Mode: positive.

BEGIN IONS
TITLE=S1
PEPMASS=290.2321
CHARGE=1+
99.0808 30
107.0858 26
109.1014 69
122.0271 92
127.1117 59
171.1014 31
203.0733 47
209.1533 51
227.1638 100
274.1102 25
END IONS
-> Likely formula C15H28O4 ([M+NH4]+, ion C15H32NO4+). (p = 0.83). RT 2.8 min.
Peaks: 227.1638 = C13H23O3+ loss of C2H9NO; 209.1533 = C13H21O2+ loss of C2H11NO2; 127.1117 = C8H15O+; 109.1014 = C8H13+; 107.0858 = C8H11+; 99.0808 = C6H11O+

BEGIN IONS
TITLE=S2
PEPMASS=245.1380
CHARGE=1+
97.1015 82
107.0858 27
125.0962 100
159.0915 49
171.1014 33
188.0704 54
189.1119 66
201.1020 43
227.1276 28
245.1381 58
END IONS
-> Likely formula C12H20O5 ([M+H]+, ion C12H21O5+). A better scan would help confirm this. (p = 0.81). RT 2.9 min.
Peaks: 245.1381 = C12H21O5+ precursor; 227.1276 = C12H19O4+ loss of H2O; 189.1119 = C9H17O4+ loss of C3H4O; 171.1014 = C9H15O3+ loss of C3H6O2; 125.0962 = C8H13O+; 107.0858 = C8H11+; 97.1015 = C7H13+

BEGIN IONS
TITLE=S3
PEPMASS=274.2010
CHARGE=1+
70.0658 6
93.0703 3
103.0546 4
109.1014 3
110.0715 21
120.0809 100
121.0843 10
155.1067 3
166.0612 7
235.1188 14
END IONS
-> Tentative composition C14H28NO4+. A better scan would help confirm this. (p = 0.80). RT 2.8 min.
Peaks: 120.0809 = C8H10N+; 70.0658 = C4H8N+

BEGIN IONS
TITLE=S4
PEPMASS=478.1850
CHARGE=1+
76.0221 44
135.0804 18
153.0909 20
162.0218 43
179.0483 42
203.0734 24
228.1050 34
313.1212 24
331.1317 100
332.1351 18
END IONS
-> Likely formula C19H31N3O9S ([M+H]+, ion C19H32N3O9S+). Likely class: Carboxylic acids and derivatives. (p = 0.98). RT 2.9 min.
Peaks: 228.1050 = C11H18NO2S+; 179.0483 = C5H11N2O3S+; 162.0218 = C5H8NO3S+; 153.0909 = C9H13O2+; 135.0804 = C9H11O+; 76.0221 = C2H6NS+
Chance of each structure for C19H31N3O9S [M+H]+: CCCCCC(=O)C(CC(=O)O)SCC(NC(=O)CCC(N)C(=O)O)C(=O)NCC(=O)O (in silico), p=0.05; NC(CCC(=O)NC(CSC1CC(=O)OC1CCCCCO)C(=O)NCC(=O)O)C(=O)O (in silico), p=0.04; CCCCCC(=O)CC(SCC(NC(=O)CCC(N)C(=O)O)C(=O)NCC(=O)O)C(=O)O (in silico), p=0.03; none of these, p=0.88

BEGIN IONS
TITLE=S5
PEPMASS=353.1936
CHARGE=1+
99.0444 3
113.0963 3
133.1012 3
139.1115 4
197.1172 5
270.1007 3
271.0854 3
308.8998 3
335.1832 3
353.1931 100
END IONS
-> Tentative composition C17H30NaO6+. A better scan would help confirm this. (p = 0.74). RT 2.8 min.
Peaks: 353.1931 = C17H30NaO6+ precursor; 335.1832 = C17H28NaO5+ loss of H2O; 197.1172 = C11H17O3+; 139.1115 = C9H15O+; 133.1012 = C10H13+; 113.0963 = C7H13O+; 99.0444 = C5H7O2+

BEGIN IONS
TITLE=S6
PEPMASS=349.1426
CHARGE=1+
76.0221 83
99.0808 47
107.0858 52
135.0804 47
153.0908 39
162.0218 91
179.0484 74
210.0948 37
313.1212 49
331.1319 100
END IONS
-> Likely formula C14H24N2O6S ([M+H]+, ion C14H25N2O6S+). Likely class: Carboxylic acids and derivatives. (p = 0.89). RT 2.8 min.
Peaks: 331.1319 = C14H23N2O5S+ loss of H2O; 210.0948 = C11H16NOS+; 179.0484 = C5H11N2O3S+; 162.0218 = C5H8NO3S+; 153.0908 = C9H13O2+; 135.0804 = C9H11O+; 107.0858 = C8H11+; 99.0808 = C6H11O+; 76.0221 = C2H6NS+
Chance of each structure for C14H24N2O6S [M+H]+: CCCCCC(=O)C(CC(=O)O)SCC(N)C(=O)NCC(=O)O (in silico), p=0.10; none of these, p=0.90

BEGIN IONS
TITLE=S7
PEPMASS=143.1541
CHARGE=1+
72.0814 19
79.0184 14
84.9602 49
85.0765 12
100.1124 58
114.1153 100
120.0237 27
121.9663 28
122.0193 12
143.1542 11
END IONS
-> Likely formula C8H18N2 ([M+H]+, ion C8H19N2+). (p = 0.83). RT 2.9 min.
Peaks: 143.1542 = C8H19N2+ precursor; 100.1124 = C6H14N+ loss of C2H5N; 85.0765 = C4H9N2+ loss of C4H10; 72.0814 = C4H10N+ loss of C4H9N

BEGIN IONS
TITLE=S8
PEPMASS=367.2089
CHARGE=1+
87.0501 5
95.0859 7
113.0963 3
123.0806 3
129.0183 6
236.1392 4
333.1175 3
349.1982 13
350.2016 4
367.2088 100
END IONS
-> Fragments with one fitting formula: 129.0183 C5H5O4+, 123.0806 C8H11O+, 113.0963 C7H13O+, 95.0859 C7H11+. No confident formula. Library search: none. RT 2.8 min.

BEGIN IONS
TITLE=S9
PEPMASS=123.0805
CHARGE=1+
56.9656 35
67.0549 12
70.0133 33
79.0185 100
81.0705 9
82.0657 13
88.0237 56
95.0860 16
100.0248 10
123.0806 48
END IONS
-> Likely formula C8H10O ([M+H]+, ion C8H11O+). RT 2.8 min.

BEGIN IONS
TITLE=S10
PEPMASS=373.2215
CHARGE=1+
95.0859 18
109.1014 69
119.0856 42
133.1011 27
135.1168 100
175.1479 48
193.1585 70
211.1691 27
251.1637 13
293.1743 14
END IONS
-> Losses from the precursor: C6H10O5 to 211.1691, C6H12O6 to 193.1585. Fragments with one fitting formula: 135.1168 C10H15+, 133.1011 C10H13+, 119.0856 C9H11+, 109.1014 C8H13+, 95.0859 C7H11+. No confident formula. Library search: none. RT 2.9 min.

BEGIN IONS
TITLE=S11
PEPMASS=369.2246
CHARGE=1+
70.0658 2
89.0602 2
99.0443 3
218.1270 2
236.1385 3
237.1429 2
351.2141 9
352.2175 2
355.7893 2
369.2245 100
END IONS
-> Losses from the precursor: H2O to 351.2141. Fragments with one fitting formula: 99.0443 C5H7O2+, 89.0602 C4H9O2+. No confident formula. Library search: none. RT 2.7 min.

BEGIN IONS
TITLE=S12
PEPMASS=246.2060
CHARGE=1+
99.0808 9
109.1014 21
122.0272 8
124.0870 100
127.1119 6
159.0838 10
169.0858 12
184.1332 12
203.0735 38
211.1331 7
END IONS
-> Tentative composition C13H28NO3+. A better scan would help confirm this. RT 2.9 min.

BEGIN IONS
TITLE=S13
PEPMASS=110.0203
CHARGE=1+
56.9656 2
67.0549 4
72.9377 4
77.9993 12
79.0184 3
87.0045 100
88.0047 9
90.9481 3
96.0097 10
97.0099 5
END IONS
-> Reads as magnesium adduct ion (MgC2H4N3O+). A better scan would help confirm this. (p = 0.89). RT 2.7 min.

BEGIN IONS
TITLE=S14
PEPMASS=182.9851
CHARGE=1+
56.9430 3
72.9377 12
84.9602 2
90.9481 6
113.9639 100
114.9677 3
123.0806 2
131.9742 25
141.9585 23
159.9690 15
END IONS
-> Likely inorganic or metal-containing ion. (p = 0.80). RT 2.7 min.

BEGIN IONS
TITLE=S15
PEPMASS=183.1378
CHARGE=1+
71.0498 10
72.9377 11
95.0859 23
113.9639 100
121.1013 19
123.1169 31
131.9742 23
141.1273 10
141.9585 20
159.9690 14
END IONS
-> Likely formula C11H18O2 ([M+H]+, ion C11H19O2+). Much of the strong signal is not assigned to this ion. RT 2.9 min.

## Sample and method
Species: Homo sapiens
Acquired on: Q Exactive
Study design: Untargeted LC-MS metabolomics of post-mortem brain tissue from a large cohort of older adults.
Sample: material: brain tissue
Data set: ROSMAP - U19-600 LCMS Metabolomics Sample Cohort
Keywords: brain
